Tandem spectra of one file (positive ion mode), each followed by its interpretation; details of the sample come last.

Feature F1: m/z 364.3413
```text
m=89.0595 i=100
m=151.0962 i=66 (C6H15O4+)
m=133.0853 i=34
m=346.1307 i=29
m=81.0699 i=25 (C6H9+)
m=95.0852 i=25 (C7H11+)
m=109.1005 i=24 (C8H13+)
m=84.0807 i=22
m=121.1009 i=20 (C9H13+)
m=347.3152 i=18 (C20H43O4+)
m=141.1269 i=15 (C9H17O+)
m=279.2316 i=15
m=314.2927 i=8
m=85.1010 i=8 (C6H13+)
```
Best ion formula, uncertain: C20H46NO4+. A better scan would help confirm this. Confidence 0.67. Observed at 390 s.

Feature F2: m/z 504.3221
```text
m=375.1710 i=100 (C21H28O4P+)
m=431.2332 i=44 (C25H36O4P+)
m=319.1083 i=42 (C17H20O4P+)
m=487.2956 i=27 (C29H44O4P+)
m=263.0457 i=20 (C13H12O4P+)
```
Tentatively CC(C)(C)c1cc2c(c(C(C)(C)C)c1)OP(=O)(O)Oc1c(cc(C(C)(C)C)cc1C(C)(C)C)C2 (C29H43O4P, [M+NH4]+). Confidence 0.63. Observed at 392 s.
Structure candidates for C29H43O4P [M+NH4]+, most likely first: 0.63 CC(C)(C)c1cc2c(c(C(C)(C)C)c1)OP(=O)(O)Oc1c(cc(C(C)(C)C)cc1C(C)(C)C)C2; 0.37 none of these

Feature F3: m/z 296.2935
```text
m=296.2937 i=100 (C19H38NO+ (precursor))
m=81.0698 i=16 (C6H9+)
m=95.0854 i=16 (C7H11+)
m=83.0855 i=15 (C6H11+)
m=278.2187 i=13
m=97.1010 i=7 (C7H13+)
m=107.0853 i=7 (C8H11+)
m=114.0908 i=6 (C6H12NO+)
m=121.1010 i=6 (C9H13+)
m=135.1164 i=6 (C10H15+)
m=93.0698 i=5 (C7H9+)
m=85.1012 i=5 (C6H13+)
m=247.2419 i=5 (C18H31+)
m=100.0752 i=5 (C5H10NO+)
```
The ion is C19H38NO+. A better scan would help confirm this. Confidence 0.97. Observed at 393 s.

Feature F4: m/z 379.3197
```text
m=95.0853 i=100 (C7H11+)
m=261.2204 i=94 (C18H29O+)
m=81.0698 i=77 (C6H9+)
m=121.1009 i=68 (C9H13+)
m=93.0697 i=67 (C7H9+)
m=243.2101 i=65
m=307.2619 i=60 (C20H35O2+)
m=107.0852 i=60 (C8H11+)
m=135.1163 i=60 (C10H15+)
m=109.1009 i=56 (C8H13+)
m=149.1321 i=51 (C11H17+)
m=163.1476 i=40 (C12H19+)
m=305.2461 i=39 (C20H33O2+)
m=79.0542 i=35 (C6H7+)
```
Likely formula C24H42O3 ([M+H]+, ion C24H43O3+). Confidence 0.86. Observed at 395 s.
Structure candidates for C24H42O3 [M+H]+, most likely first: 0.09 1-butoxyethyl (9Z,12Z,15Z)-octadeca-9,12,15-trienoate, CCC=CCC=CCC=CCCCCCCCC(=O)OC(C)OCCCC; 0.04 CCCCCC=CCC=CCC=CCCCCC(=O)OCCOCCCC (in silico); 0.87 none of these

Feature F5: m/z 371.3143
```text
m=154.0775 i=100
m=335.1672 i=89
m=95.0854 i=61 (C7H11+)
m=109.1010 i=57 (C8H13+)
m=81.0698 i=52 (C6H9+)
m=121.1006 i=42 (C9H13+)
m=107.0851 i=35 (C8H11+)
m=83.0853 i=33 (C6H11+)
m=135.1163 i=32 (C10H15+)
m=171.1010 i=29 (C9H15O3+)
m=214.9445 i=26
m=123.1166 i=25 (C9H15+)
m=163.1473 i=24 (C12H19+)
m=147.1159 i=23 (C11H15+)
```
Best ion formula, uncertain: C22H43O4+. Confidence 0.89. Observed at 399 s.

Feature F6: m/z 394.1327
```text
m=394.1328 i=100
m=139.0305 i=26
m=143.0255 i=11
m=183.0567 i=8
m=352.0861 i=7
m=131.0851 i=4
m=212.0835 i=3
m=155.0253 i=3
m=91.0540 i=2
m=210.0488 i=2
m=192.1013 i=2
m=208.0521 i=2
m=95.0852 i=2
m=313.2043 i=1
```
Neutral losses: C3H6 to 352.0861. Fragments with one fitting formula: 131.0851 C10H11+, 95.0852 C7H11+, 91.0540 C7H7+. Candidate ion formulas, none certain: C19H25ClN3O2S+, score 0.12. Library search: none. Observed at 400 s.

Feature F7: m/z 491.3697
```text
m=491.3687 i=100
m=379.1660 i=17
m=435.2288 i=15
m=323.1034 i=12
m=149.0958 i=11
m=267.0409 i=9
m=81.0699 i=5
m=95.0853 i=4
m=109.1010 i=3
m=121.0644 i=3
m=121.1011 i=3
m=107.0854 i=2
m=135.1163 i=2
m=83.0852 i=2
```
Best ion formula, uncertain: C28H52NaO5+. A better scan would help confirm this. Observed at 401 s.

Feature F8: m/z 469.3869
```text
m=415.3560 i=100 (C28H47O2+)
m=85.0283 i=54 (C4H5O2+)
m=83.0854 i=49 (C6H11+)
m=291.2308 i=46
m=95.0853 i=42 (C7H11+)
m=433.3679 i=39 (C28H49O3+)
m=81.0698 i=35 (C6H9+)
m=109.1009 i=31 (C8H13+)
m=97.1010 i=28 (C7H13+)
m=121.1009 i=21 (C9H13+)
m=135.1164 i=19 (C10H15+)
m=111.0802 i=18 (C7H11O+)
m=133.1008 i=18 (C10H13+)
m=397.3456 i=17 (C28H45O+)
```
Best ion formula, uncertain: C28H53O5+. A better scan would help confirm this. Confidence 0.72. Observed at 401 s.

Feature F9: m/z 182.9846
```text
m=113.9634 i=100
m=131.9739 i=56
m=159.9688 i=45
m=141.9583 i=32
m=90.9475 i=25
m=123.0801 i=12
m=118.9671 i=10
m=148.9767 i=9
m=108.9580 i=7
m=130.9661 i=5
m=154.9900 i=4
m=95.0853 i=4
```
Reads as inorganic or metal-containing ion. Confidence 0.80. Observed at 402 s.

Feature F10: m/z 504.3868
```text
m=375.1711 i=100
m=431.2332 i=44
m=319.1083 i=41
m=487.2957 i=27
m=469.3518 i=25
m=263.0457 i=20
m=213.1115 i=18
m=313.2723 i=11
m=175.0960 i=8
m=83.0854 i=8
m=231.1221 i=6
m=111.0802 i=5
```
The ion is C27H54NO7+. A better scan would help confirm this. Some main peaks are unassigned, so the spectrum may be mixed. Observed at 402 s.

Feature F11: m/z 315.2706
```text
m=315.2706 i=100 (C19H39OS+ (precursor))
m=83.0854 i=12 (C6H11+)
m=97.1010 i=11 (C7H13+)
m=95.0853 i=6 (C7H11+)
m=87.0261 i=5 (C4H7S+)
m=81.0698 i=5 (C6H9+)
m=85.1011 i=4 (C6H13+)
m=111.1166 i=4 (C8H15+)
m=77.0056 i=3 (C2H5OS+)
m=109.1010 i=3 (C8H13+)
m=101.0416 i=3 (C5H9S+)
m=297.2592 i=2 (C19H37S+)
m=231.1773 i=2 (C13H27OS+)
m=91.0209 i=1 (C3H7OS+)
```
Likely formula C19H38OS ([M+H]+, ion C19H39OS+). Confidence 0.77. Observed at 404 s.

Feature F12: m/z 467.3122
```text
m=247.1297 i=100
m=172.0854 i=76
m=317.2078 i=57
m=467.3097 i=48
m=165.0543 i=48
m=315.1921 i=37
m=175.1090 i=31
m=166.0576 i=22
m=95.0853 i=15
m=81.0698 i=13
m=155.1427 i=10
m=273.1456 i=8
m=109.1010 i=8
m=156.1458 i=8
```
Best ion formula, uncertain: C23H48O7P+. A better scan would help confirm this. Some main peaks are unassigned, so the spectrum may be mixed. Observed at 405 s.

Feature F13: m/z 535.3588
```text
m=423.2633 i=100
m=335.2184 i=91 (C18H32NaO4+)
m=479.3253 i=84
m=367.1997 i=62
m=255.1559 i=45 (C12H24NaO4+)
m=311.1378 i=28
m=95.0853 i=26 (C7H11+)
m=195.0990 i=25 (C9H16NaO3+)
m=81.0698 i=18 (C6H9+)
m=121.1009 i=15 (C9H13+)
m=283.1867 i=15 (C14H28NaO4+)
m=109.1010 i=15 (C8H13+)
m=163.1116 i=12 (C11H15O+)
m=123.1164 i=12 (C9H15+)
```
Best ion formula, uncertain: C29H52NaO7+. Another ion of the same compound would help confirm this. Confidence 0.75. Observed at 408 s.

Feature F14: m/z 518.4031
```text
m=227.1273 i=100 (C12H19O4+)
m=483.3666 i=95 (C28H51O6+)
m=313.2724 i=56 (C19H37O3+)
m=189.1116 i=48 (C9H17O4+)
m=125.0957 i=46 (C8H13O+)
m=245.1376 i=44 (C12H21O5+)
m=97.1010 i=38 (C7H13+)
m=83.0854 i=13 (C6H11+)
m=95.0853 i=12 (C7H11+)
m=171.1011 i=12 (C9H15O3+)
m=81.0698 i=11 (C6H9+)
m=109.1009 i=10 (C8H13+)
m=107.0852 i=10 (C8H11+)
m=115.0750 i=8 (C6H11O2+)
```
Best ion formula, uncertain: C28H56NO7+. Observed at 408 s.

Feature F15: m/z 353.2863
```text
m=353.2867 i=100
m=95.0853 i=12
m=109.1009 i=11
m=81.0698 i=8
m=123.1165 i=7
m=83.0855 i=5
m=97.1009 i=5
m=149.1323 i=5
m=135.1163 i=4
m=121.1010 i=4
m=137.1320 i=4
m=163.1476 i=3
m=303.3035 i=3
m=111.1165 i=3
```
Fragments with one fitting formula: 163.1476 C12H19+, 149.1323 C11H17+, 137.1320 C10H17+, 135.1163 C10H15+, 123.1165 C9H15+, 121.1010 C9H13+, 111.1165 C8H15+, 109.1009 C8H13+, 97.1009 C7H13+, 95.0853 C7H11+, 83.0855 C6H11+, 81.0698 C6H9+. Candidate ion formulas, none certain: C22H41OS+, score 0.30. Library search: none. Observed at 410 s.

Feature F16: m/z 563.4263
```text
m=563.4272 i=100 (C32H60NaO6+ (precursor))
m=339.2498 i=76 (C18H36NaO4+)
m=283.1870 i=49 (C14H28NaO4+)
m=519.3837 i=4
m=335.2187 i=4 (C18H32NaO4+)
m=109.1010 i=3 (C8H13+)
m=247.1661 i=3 (C14H24NaO2+)
m=95.0852 i=3 (C7H11+)
```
Best ion formula, uncertain: C32H60NaO6+. Confidence 0.67. Observed at 413 s.

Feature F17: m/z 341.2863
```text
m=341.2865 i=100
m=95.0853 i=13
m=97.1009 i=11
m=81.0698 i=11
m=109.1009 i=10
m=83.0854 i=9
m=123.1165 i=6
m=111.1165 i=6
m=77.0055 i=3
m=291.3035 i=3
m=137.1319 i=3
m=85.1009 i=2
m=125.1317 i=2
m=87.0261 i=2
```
Fragments with one fitting formula: 137.1319 C10H17+, 125.1317 C9H17+, 123.1165 C9H15+, 111.1165 C8H15+, 109.1009 C8H13+, 97.1009 C7H13+, 95.0853 C7H11+, 85.1009 C6H13+, 83.0854 C6H11+, 81.0698 C6H9+. Candidate ion formulas, none certain: C21H41OS+, score 0.43. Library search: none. Observed at 415 s.

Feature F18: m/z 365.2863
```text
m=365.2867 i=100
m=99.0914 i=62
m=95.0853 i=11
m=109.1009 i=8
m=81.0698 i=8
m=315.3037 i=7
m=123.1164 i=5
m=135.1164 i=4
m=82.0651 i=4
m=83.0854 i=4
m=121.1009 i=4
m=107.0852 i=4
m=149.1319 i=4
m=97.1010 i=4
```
Fragments with one fitting formula: 149.1319 C11H17+, 135.1164 C10H15+, 123.1164 C9H15+, 121.1009 C9H13+, 109.1009 C8H13+, 107.0852 C8H11+, 99.0914 C5H11N2+, 97.1010 C7H13+, 95.0853 C7H11+, 83.0854 C6H11+, 82.0651 C5H8N+, 81.0698 C6H9+. Formula: undetermined. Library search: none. Observed at 415 s.

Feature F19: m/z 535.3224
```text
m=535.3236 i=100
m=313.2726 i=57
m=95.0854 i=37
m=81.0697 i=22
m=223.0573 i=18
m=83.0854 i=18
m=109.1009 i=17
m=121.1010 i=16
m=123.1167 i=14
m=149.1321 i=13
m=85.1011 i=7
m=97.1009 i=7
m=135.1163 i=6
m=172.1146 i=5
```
Fragments with one fitting formula: 149.1321 C11H17+, 135.1163 C10H15+, 123.1167 C9H15+, 121.1010 C9H13+, 109.1009 C8H13+, 97.1009 C7H13+, 95.0854 C7H11+, 85.1011 C6H13+, 83.0854 C6H11+, 81.0697 C6H9+. Candidate ion formulas, none certain: C28H48NaO8+, score 0.24. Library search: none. Observed at 417 s.

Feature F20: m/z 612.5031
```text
m=89.0595 i=100
m=133.0855 i=60
m=85.1011 i=22 (C6H13+)
m=177.1115 i=18
m=83.0854 i=11 (C6H11+)
m=595.4751 i=10 (C32H67O9+)
m=97.1008 i=10 (C7H13+)
m=95.0853 i=10 (C7H11+)
m=81.0699 i=8 (C6H9+)
m=117.0907 i=7 (C6H13O2+)
m=111.1164 i=6 (C8H15+)
m=279.2306 i=5 (C18H31O2+)
m=371.2273 i=5 (C16H35O9+)
m=87.0440 i=5 (C4H7O2+)
```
[M+NH4]+ of C32H66O9; a weak lead is CCCCCCCCCCCCCCCCOCCOCCOCCOCCOCCOCCOCCOCCO or something close to it. Confidence 0.53. Observed at 417 s.
Structure candidates for C32H66O9 [M+NH4]+, most likely first: 0.53 CCCCCCCCCCCCCCCCOCCOCCOCCOCCOCCOCCOCCOCCO; 0.47 none of these

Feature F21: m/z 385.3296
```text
m=367.3355 i=100
m=159.1165 i=77 (C12H15+)
m=95.0853 i=57 (C7H11+)
m=81.0698 i=36 (C6H9+)
m=109.1011 i=34 (C8H13+)
m=161.1321 i=34 (C12H17+)
m=121.1008 i=30 (C9H13+)
m=173.1323 i=29 (C13H17+)
m=107.0854 i=27 (C8H11+)
m=213.1628 i=26
m=147.1164 i=26 (C11H15+)
m=133.1013 i=24 (C10H13+)
m=135.1162 i=22 (C10H15+)
m=119.0852 i=21 (C9H11+)
```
Likely formula C23H44O4 ([M+H]+, ion C23H45O4+). A better scan would help confirm this. Confidence 0.78. Observed at 418 s.

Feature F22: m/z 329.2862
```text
m=329.2861 i=100 (C20H41OS+ (precursor))
m=83.0854 i=11 (C6H11+)
m=97.1009 i=10 (C7H13+)
m=87.0261 i=5 (C4H7S+)
m=111.1166 i=5 (C8H15+)
m=81.0698 i=5 (C6H9+)
m=95.0853 i=4 (C7H11+)
m=85.1011 i=4 (C6H13+)
m=77.0056 i=4 (C2H5OS+)
m=109.1010 i=3 (C8H13+)
m=91.0210 i=3 (C3H7OS+)
m=101.0418 i=2 (C5H9S+)
m=311.2753 i=2 (C20H39S+)
m=115.0573 i=2 (C6H11S+)
```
Likely formula C20H40OS ([M+H]+, ion C20H41OS+). Confidence 0.75. Observed at 419 s.

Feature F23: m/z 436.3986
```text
m=89.0595 i=100
m=419.3723 i=45 (C24H51O5+)
m=133.0856 i=44
m=195.1221 i=43 (C8H19O5+)
m=85.1011 i=17 (C6H13+)
m=177.1119 i=12
m=107.0700 i=10 (C4H11O3+)
m=97.1009 i=9 (C7H13+)
m=95.0853 i=7 (C7H11+)
m=151.0961 i=7 (C6H15O4+)
m=83.0855 i=6 (C6H11+)
m=81.0699 i=6 (C6H9+)
m=401.3394 i=5
m=109.1009 i=5 (C8H13+)
```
Likely 2-[2-[2-(2-hexadecoxyethoxy)ethoxy]ethoxy]ethanol, CCCCCCCCCCCCCCCCOCCOCCOCCOCCO or a close isomer (C24H50O5, [M+NH4]+). Confidence 0.71. Observed at 422 s.
Structure candidates for C24H50O5 [M+NH4]+, most likely first: 0.71 2-[2-[2-(2-hexadecoxyethoxy)ethoxy]ethoxy]ethanol, CCCCCCCCCCCCCCCCOCCOCCOCCOCCO; 0.29 none of these

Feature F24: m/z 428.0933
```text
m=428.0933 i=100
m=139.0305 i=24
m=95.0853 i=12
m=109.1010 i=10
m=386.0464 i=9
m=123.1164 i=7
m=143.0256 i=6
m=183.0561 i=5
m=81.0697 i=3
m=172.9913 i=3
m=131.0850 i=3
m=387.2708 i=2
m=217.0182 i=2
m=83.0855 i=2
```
Neutral losses: C3H6 to 386.0464. Fragments with one fitting formula: 131.0850 C10H11+, 123.1164 C9H15+, 109.1010 C8H13+, 95.0853 C7H11+, 83.0855 C6H11+, 81.0697 C6H9+. Candidate ion formulas, none certain: C14H23NO12P+, score 0.38. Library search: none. Observed at 422 s.

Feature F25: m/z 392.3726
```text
m=89.0595 i=100
m=151.0961 i=70 (C6H15O4+)
m=133.0855 i=31
m=375.3467 i=22 (C22H47O4+)
m=85.1010 i=22 (C6H13+)
m=97.1007 i=8 (C7H13+)
m=95.0851 i=8 (C7H11+)
m=97.0644 i=7 (C6H9O+)
m=83.0853 i=7 (C6H11+)
```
Likely 2-[2-(2-hexadecoxyethoxy)ethoxy]ethanol, CCCCCCCCCCCCCCCCOCCOCCOCCO or a close isomer (C22H46O4, [M+NH4]+). Confidence 0.70. Observed at 423 s.
Structure candidates for C22H46O4 [M+NH4]+, most likely first: 0.70 2-[2-(2-hexadecoxyethoxy)ethoxy]ethanol, CCCCCCCCCCCCCCCCOCCOCCOCCO; 0.30 none of these

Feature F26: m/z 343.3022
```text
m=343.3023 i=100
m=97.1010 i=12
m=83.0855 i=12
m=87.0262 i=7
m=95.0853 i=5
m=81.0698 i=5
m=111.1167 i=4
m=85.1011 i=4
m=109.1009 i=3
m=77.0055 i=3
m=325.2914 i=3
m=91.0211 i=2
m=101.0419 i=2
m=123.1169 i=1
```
Neutral losses: H2O to 325.2914. Fragments with one fitting formula: 123.1169 C9H15+, 111.1167 C8H15+, 109.1009 C8H13+, 97.1010 C7H13+, 95.0853 C7H11+, 85.1011 C6H13+, 83.0855 C6H11+, 81.0698 C6H9+. Candidate ion formulas, none certain: C21H43OS+, score 0.28. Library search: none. Observed at 430 s.

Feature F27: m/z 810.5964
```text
m=146.9815 i=100
m=184.0730 i=62 (C5H15NO4P+)
m=627.5307 i=54 (C41H71O4+)
m=86.0964 i=52 (C5H12N+)
m=810.5959 i=39 (C46H85NO8P+ (precursor))
m=751.5226 i=36 (C43H76O8P+)
m=605.5472 i=15 (C39H73O4+)
m=95.0855 i=11 (C7H11+)
m=81.0699 i=10 (C6H9+)
```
The ion is C46H85NO8P+. Class: Glycerophospholipids. A better scan would help confirm this. Confidence 0.91. Observed at 431 s.

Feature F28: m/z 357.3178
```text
m=357.3180 i=100 (C22H45OS+ (precursor))
m=97.1010 i=13 (C7H13+)
m=83.0855 i=10 (C6H11+)
m=85.1010 i=6 (C6H13+)
m=111.1164 i=6 (C8H15+)
m=77.0057 i=5 (C2H5OS+)
m=95.0853 i=4 (C7H11+)
m=87.0262 i=4 (C4H7S+)
m=81.0698 i=3 (C6H9+)
m=109.1008 i=3 (C8H13+)
m=91.0211 i=2 (C3H7OS+)
m=203.1458 i=2 (C11H23OS+)
m=101.0418 i=2 (C5H9S+)
m=123.1164 i=2 (C9H15+)
```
Best ion formula, uncertain: C22H45OS+. Confidence 0.59. Observed at 436 s.

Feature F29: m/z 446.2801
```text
m=446.2807 i=100 (C27H41ClNO2+ (precursor))
m=354.2185 i=27 (C20H33ClNO2+)
m=91.0540 i=21 (C7H7+)
m=95.0853 i=4 (C7H11+)
m=149.0956 i=3 (C10H13O+)
m=405.3168 i=2
m=109.1009 i=2 (C8H13+)
m=239.1069 i=2 (C16H15O2+)
m=81.0698 i=2 (C6H9+)
m=298.1921 i=1 (C17H29ClNO+)
m=225.0898 i=1 (C15H13O2+)
m=241.1203 i=1
m=135.1165 i=1 (C10H15+)
m=123.0800 i=1 (C8H11O+)
```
Best ion formula, uncertain: C27H41ClNO2+. Class: Benzene and substituted derivatives. Confidence 0.87. Observed at 437 s.
Structure candidates for C27H41ClNO2 [M]+, most likely first: 0.20 Strepthonium A, CC(C)(C)CC(C)(C)c1ccc(OCCOCC[N+](C)(C)Cc2ccccc2)c(Cl)c1; 0.80 none of these

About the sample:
Species: Homo sapiens
Instrument: Q Exactive
Method: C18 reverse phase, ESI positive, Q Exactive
Material: tooth powder
Clinical group: no disease reported
Extract: methanol-water (1:1)
Data set: phase2 1000 teeth
Tags: Teeth, Stains
